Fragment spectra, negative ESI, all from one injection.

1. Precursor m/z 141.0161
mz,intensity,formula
59.0127,100,C2H3O2- (C2H3NaO2 lost)
69.9023,3,
83.8692,3,
121.1073,4,
141.0197,45,
Which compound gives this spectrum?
Ion formula probably C4H6NaO4-. This ion alone may not settle the call. Confidence 0.50. Elutes at 5.1 min. CE 30.

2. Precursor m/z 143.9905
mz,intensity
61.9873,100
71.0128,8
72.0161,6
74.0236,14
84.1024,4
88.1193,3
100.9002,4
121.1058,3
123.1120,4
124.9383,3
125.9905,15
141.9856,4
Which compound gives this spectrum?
Not annotated. Elutes at 5.1 min. CE 30.

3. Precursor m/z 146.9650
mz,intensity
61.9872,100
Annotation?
Likely inorganic or metal-containing ion. Confidence 0.65. Elutes at 5.1 min. CE 30.

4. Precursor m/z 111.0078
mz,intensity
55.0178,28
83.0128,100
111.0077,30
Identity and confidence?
Mass differences fit CO to 83.0128. Elutes at 5.1 min. CE 30.

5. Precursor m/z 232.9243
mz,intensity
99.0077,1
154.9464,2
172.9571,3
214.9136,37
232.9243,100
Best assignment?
Likely inorganic or metal-containing ion. Confidence 0.80. Elutes at 5.1 min. CE 30.

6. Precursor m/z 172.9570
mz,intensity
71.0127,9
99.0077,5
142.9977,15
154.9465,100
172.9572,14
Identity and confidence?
Likely inorganic or metal-containing ion. Confidence 0.80. Elutes at 5.1 min. CE 30.

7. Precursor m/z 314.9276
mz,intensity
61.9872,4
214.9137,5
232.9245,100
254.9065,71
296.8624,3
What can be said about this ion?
Likely inorganic or metal-containing ion. Confidence 0.80. Elutes at 5.1 min. CE 30.

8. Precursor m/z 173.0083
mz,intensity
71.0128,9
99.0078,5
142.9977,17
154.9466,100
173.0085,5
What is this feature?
Composition C6H5O6-; not identified further. This scan alone may not settle the call. Much of the strong signal is not assigned to this ion. The spectrum may be mixed. Elutes at 5.1 min. CE 30.

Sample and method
Species: Mus musculus
Instrument: Thermo Q Exactive HF-X Orbitrap
Extract: acetonitrile/methanol/water 4/4/2
Genotype: hepatic Pptc7 knockout
Material: Liver
Method: HILIC negative mode
Treatment: fasting 18 h
Dataset: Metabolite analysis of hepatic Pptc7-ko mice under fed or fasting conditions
